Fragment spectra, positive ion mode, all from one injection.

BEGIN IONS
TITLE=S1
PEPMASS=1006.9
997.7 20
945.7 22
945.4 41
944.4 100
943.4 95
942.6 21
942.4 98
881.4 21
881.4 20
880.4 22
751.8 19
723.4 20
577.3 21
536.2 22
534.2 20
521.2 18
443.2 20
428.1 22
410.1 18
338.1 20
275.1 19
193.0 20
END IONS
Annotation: Tentative composition C65H116NO6+. Elutes at 174 s.

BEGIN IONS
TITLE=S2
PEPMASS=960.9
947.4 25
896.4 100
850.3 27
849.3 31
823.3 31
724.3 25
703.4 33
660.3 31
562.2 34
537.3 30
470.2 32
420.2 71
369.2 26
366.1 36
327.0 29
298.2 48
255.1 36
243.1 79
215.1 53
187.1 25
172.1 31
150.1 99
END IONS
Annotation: Tentative composition C61H118NO6+. Elutes at 176 s.

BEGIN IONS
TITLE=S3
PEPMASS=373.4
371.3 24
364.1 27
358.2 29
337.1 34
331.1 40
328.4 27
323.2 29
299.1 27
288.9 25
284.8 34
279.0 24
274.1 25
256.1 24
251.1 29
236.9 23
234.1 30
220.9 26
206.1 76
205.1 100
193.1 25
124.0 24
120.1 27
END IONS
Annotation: Tentative composition C27H49+. Elutes at 465 s.

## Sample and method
Species: Cyanobacteria
MS platform: maXis
Preparation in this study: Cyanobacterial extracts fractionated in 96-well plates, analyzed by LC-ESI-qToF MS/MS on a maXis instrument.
Run details: method: LC-ESI-qToF MS/MS, maXis
Study: Cyanobacteria
